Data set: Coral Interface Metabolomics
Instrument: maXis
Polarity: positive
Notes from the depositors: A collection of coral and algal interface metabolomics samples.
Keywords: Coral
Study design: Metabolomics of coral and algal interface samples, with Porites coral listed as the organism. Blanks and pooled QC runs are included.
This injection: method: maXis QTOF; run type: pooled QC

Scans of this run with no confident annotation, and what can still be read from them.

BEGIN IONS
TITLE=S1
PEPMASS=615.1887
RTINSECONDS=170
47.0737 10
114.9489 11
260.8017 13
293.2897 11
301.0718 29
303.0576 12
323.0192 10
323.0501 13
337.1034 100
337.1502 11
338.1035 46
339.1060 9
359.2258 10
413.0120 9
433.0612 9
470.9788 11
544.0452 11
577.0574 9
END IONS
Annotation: Unknown.

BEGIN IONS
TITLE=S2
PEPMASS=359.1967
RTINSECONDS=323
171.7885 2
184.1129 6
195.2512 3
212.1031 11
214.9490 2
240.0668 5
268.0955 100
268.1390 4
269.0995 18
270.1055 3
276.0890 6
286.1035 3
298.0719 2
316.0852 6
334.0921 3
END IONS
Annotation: Ion formula probably C20H27N2O4+. Some main peaks are unassigned, so the spectrum may be mixed.

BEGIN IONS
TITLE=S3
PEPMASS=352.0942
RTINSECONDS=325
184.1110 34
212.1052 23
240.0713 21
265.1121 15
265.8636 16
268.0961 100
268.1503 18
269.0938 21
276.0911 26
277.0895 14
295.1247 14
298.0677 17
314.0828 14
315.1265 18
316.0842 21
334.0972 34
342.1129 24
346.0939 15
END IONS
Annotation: Tentatively Coumarin 314, CCOC(=O)c1cc2cc3c4c(c2oc1=O)CCCN4CCC3 (C18H19NO4, [M+K]+). Some main peaks are unassigned, so the spectrum may be mixed.

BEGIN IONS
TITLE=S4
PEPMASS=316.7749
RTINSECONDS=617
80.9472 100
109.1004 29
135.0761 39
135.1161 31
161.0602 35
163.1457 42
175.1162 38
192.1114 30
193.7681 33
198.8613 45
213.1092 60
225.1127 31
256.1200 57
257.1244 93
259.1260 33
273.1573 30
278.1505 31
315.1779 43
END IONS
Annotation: No confident match or formula.

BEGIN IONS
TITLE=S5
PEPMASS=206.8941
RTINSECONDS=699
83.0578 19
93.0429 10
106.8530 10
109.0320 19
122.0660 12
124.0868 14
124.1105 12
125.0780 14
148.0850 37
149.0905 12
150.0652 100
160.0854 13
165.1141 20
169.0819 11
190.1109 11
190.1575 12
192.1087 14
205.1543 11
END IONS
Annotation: Not annotated.

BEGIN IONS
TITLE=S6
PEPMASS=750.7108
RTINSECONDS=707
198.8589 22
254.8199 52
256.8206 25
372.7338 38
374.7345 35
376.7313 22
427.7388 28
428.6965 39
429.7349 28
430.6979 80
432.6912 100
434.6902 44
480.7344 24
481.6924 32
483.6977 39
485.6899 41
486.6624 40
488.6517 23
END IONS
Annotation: Ion formula probably C51H92NO2+. Some main peaks are unassigned, so the spectrum may be mixed.

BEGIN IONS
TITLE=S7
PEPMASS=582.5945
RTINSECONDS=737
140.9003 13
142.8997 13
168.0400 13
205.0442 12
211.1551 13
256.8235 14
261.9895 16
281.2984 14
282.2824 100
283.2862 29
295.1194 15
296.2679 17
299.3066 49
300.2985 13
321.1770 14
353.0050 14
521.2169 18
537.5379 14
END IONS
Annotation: Precursor loses C2H7N to 537.5379.

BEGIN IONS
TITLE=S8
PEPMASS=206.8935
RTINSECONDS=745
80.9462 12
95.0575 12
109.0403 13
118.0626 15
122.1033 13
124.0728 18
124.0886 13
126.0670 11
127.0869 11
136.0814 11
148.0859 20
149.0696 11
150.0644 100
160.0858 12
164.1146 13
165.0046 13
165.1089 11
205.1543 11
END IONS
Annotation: No annotation.
